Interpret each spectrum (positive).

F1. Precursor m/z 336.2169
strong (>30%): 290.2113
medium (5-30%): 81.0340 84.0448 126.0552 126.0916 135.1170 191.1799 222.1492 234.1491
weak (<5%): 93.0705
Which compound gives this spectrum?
Likely formula C19H29NO4 ([M+H]+, ion C19H30NO4+). Retention 308 s.
Annotated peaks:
81.0340 C5H5O+
84.0448 C4H6NO+
93.0705 C7H9+
126.0552 C6H8NO2+
126.0916 C7H12NO+
135.1170 C10H15+
191.1799 C14H23+
222.1492 C13H20NO2+
234.1491 C14H20NO2+
290.2113 C18H28NO2+ (loss of CH2O2)

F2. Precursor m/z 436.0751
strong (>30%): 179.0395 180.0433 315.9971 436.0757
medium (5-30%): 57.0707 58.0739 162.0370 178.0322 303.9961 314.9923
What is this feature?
No confident formula. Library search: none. Retention 243 s.

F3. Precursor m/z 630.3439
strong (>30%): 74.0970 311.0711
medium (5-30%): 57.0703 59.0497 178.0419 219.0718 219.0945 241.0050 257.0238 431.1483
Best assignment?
Low-mass fragments fit 74.0970 C4H12N+, 59.0497 C3H7O+, 57.0703 C4H9+. No confident formula. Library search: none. Retention 312 s.

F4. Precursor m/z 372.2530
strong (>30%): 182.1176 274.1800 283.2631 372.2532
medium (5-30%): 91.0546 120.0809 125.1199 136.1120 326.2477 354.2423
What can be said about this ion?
Ion formula probably C23H34NO3+. Retention 300 s.
Annotated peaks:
91.0546 C7H7+
120.0809 C8H10N+
136.1120 C9H14N+
182.1176 C10H16NO2+
274.1800 C17H24NO2+ (loss of C6H10O)
372.2532 C23H34NO3+ (precursor)

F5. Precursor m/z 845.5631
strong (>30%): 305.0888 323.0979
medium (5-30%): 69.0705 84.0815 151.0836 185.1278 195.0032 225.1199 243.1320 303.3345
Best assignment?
Likely formula C42H83N2O11P ([M+Na]+, ion C42H83N2NaO11P+). Retention 306 s.

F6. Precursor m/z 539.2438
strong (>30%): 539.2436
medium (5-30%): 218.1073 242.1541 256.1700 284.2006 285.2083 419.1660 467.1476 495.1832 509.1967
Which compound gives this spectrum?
No confident formula. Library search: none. Retention 256 s.

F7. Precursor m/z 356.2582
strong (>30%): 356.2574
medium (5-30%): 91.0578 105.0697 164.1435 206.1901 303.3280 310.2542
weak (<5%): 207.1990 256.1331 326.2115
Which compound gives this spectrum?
Ion formula probably C23H34NO2+. Retention 253 s.
Annotated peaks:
105.0697 C8H9+
164.1435 C11H18N+
206.1901 C14H24N+
256.1331 C16H18NO2+
310.2542 C22H32N+ (loss of CH2O2)
326.2115 C21H28NO2+ (loss of C2H6)
356.2574 C23H34NO2+ (precursor)

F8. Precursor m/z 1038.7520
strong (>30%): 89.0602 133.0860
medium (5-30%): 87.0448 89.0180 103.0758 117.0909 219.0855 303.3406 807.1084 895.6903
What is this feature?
Low-mass fragments fit 133.0860 C6H13O3+, 117.0909 C6H13O2+, 103.0758 C5H11O2+, 89.0602 C4H9O2+, 87.0448 C4H7O2+. No confident formula. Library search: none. Retention 304 s.

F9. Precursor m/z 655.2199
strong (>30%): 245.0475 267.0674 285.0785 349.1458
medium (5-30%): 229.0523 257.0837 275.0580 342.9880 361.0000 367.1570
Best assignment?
No confident formula. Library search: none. Retention 191 s.

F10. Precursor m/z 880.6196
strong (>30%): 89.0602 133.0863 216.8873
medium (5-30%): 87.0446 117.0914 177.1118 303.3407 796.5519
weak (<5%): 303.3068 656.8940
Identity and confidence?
Likely formula C42H86O17 ([M+NH4]+, ion C42H90NO17+). Retention 251 s.
Possible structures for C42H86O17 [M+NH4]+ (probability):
CCCCCCCCCCOCCOCCOCCOCCOCCOCCOCCOCCOCCOCCOCCOCCOCCOCCOCCOCCO, p=0.30
something else, p=0.70
Annotated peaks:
87.0446 C4H7O2+
89.0602 C4H9O2+
117.0914 C6H13O2+
133.0863 C6H13O3+
177.1118 C8H17O4+

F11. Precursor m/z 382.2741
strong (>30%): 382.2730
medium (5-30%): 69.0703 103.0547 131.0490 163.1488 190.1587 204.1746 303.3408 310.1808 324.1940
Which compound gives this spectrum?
Ion formula probably C25H36NO2+. Retention 254 s.
Annotated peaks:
69.0703 C5H9+
103.0547 C8H7+
131.0490 C9H7O+
163.1488 C12H19+
190.1587 C13H20N+
204.1746 C14H22N+
310.1808 C20H24NO2+ (loss of C5H12)
382.2730 C25H36NO2+ (precursor)

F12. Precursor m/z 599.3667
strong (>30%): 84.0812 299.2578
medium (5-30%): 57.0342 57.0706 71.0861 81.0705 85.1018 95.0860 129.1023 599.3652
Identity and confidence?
Low-mass fragments fit 129.1023 C6H13N2O+, 95.0860 C7H11+, 85.1018 C6H13+, 84.0812 C5H10N+, 81.0705 C6H9+, 71.0861 C5H11+. Tentative formulas, best first: C30H47N8O5+, score 0.08. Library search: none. Retention 308 s.

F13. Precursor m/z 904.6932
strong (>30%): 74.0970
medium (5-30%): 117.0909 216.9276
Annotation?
Low-mass fragments fit 117.0909 C6H13O2+, 74.0970 C4H12N+. No confident formula. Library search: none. Retention 299 s.

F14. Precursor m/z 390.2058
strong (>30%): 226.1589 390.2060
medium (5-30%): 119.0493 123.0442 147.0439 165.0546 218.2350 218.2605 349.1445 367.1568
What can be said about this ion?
Ion formula probably C25H28NO3+. Retention 186 s.
Annotated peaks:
119.0493 C8H7O+
123.0442 C7H7O2+
147.0439 C9H7O2+
165.0546 C9H9O3+
226.1589 C16H20N+
390.2060 C25H28NO3+ (precursor)

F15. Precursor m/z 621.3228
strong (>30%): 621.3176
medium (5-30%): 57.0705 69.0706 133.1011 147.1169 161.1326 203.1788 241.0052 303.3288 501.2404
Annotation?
Low-mass fragments fit 161.1326 C12H17+, 147.1169 C11H15+, 133.1011 C10H13+, 57.0705 C4H9+. No confident formula. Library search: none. Retention 303 s.

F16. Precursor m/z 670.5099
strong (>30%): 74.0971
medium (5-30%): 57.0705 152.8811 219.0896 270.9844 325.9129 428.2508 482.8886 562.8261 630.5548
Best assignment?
Low-mass fragments fit 74.0971 C4H12N+. Tentative formulas, best first: C34H72NO11+, score 0.18. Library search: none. Retention 255 s.

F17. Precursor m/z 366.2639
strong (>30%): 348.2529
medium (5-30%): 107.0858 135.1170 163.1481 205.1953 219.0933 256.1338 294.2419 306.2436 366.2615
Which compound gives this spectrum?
The ion is C21H36NO4+. Retention 226 s.

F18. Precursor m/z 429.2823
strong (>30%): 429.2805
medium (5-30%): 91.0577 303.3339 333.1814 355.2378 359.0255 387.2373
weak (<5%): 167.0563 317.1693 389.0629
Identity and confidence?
Losses from the precursor: C3H6 to 387.2373. Low-mass fragments fit 167.0563 C6H7N4O2+. No confident formula. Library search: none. Retention 256 s.

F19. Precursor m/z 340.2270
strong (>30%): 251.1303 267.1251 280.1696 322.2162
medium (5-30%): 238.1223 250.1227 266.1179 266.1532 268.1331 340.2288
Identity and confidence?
Ion formula probably C22H30NO2+. Retention 302 s.

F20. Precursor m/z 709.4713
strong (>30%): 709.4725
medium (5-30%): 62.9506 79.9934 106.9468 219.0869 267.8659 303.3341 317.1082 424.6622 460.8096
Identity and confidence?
Ion formula probably C34H70NaO13+. This ion alone may not settle the call. Retention 249 s.

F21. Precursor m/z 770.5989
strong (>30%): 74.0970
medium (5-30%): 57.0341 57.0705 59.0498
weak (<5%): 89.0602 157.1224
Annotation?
Low-mass fragments fit 74.0970 C4H12N+, 57.0705 C4H9+. No confident formula. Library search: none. Retention 314 s.

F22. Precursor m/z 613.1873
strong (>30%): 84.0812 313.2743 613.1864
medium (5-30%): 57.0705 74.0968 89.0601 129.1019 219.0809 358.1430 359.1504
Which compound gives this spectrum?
Low-mass fragments fit 89.0601 C4H9O2+, 84.0812 C5H10N+, 74.0968 C4H12N+, 57.0705 C4H9+. No confident formula. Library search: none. Retention 305 s.

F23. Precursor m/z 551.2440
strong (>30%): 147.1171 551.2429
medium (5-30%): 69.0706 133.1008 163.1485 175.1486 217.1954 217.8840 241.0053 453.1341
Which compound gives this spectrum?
Low-mass fragments fit 163.1485 C12H19+, 147.1171 C11H15+. No confident formula. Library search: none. Retention 259 s.

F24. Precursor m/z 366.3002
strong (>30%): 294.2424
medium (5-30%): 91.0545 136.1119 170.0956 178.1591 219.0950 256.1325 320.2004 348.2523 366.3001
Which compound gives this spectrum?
The ion is C22H40NO3+. Retention 219 s.

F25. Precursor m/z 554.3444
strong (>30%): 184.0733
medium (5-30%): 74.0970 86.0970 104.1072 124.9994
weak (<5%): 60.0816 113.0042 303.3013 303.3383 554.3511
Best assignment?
A weak lead: PC 18:0;O, C26H52NO9P, [M+H]+. Retention 202 s.
Annotated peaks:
74.0970 C4H12N+
86.0970 C5H12N+
104.1072 C5H14NO+
124.9994 C2H6O4P+
184.0733 C5H15NO4P+
554.3511 C26H53NO9P+ (precursor)

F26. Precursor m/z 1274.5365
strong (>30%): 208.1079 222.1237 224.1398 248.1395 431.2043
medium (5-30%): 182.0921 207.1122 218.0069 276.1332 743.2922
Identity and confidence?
No confident formula. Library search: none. Retention 192 s.

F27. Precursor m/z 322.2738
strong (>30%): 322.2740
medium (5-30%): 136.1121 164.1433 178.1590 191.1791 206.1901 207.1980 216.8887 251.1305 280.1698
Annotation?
Likely formula C20H35NO2 ([M+H]+, ion C20H36NO2+). Likely class: Carboxylic acids and derivatives. Retention 301 s.
Annotated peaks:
136.1121 C9H14N+
164.1433 C11H18N+
178.1590 C12H20N+
191.1791 C14H23+
206.1901 C14H24N+
322.2740 C20H36NO2+ (precursor)

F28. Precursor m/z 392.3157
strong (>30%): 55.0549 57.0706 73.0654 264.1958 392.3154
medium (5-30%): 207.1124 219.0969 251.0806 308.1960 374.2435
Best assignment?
Ion formula probably C24H42NO3+. Retention 284 s.
Annotated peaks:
55.0549 C4H7+
57.0706 C4H9+
73.0654 C4H9O+
264.1958 C16H26NO2+
392.3154 C24H42NO3+ (precursor)

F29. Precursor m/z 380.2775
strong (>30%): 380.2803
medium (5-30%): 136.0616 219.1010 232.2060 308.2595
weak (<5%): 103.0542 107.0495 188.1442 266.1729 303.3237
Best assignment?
Low-mass fragments fit 136.0616 C5H6N5+, 107.0495 C7H7O+, 103.0542 C8H7+. No confident formula. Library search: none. Retention 224 s.

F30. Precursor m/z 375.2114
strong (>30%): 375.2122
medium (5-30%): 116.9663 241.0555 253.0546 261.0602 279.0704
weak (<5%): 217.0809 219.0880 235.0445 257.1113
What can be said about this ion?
No confident formula. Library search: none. Retention 201 s.

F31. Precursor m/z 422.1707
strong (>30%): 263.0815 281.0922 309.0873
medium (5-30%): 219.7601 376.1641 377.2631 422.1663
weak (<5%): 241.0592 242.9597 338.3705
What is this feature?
Likely formula C23H23N3O5 ([M+H]+, ion C23H24N3O5+). Retention 256 s.
Possible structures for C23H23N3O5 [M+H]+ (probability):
CC(C)CC(NC(=O)c1cc2c([nH]c3ccccc32)c(-c2ccc(CO)o2)n1)C(=O)O (in silico), p=0.11
CCC(C)C(NC(=O)c1cc2c([nH]c3ccccc32)c(-c2ccc(CO)o2)n1)C(=O)O (in silico), p=0.08
something else, p=0.81
Annotated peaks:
263.0815 C16H11N2O2+
281.0922 C16H13N2O3+
309.0873 C17H13N2O4+

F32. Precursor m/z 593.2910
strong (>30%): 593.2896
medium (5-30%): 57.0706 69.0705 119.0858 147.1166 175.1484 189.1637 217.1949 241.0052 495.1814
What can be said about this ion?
Low-mass fragments fit 119.0858 C9H11+, 69.0705 C5H9+. No confident formula. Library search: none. Retention 291 s.

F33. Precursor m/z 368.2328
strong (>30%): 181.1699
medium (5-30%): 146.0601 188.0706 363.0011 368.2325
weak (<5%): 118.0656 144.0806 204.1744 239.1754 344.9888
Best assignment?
Tentative formulas, best first: C22H30N3O2+, score 0.84. Top candidate: [M+H]+ of C22H29N3O2. Assuming C22H30N3O2+: main product ions: 239.1754 C13H23N2O2+, 188.0706 C11H10NO2+, 181.1699 C11H21N2+, 146.0601 C9H8NO+, 144.0806 C10H10N+. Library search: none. Retention 184 s.

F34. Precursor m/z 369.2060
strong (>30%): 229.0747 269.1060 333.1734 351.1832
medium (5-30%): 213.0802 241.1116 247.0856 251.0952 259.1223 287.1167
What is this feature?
Likely metal adduct ion. Retention 203 s.

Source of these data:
Source: Staphylococcus
MS platform: Q Exactive HF
Preparation in this study: Butanol extraction of culture supernatant; LC-MS/MS on Q Exactive HF.
Project: Staphylococcus epidermidis antimicrobial peptides and heterologous BGC knockout
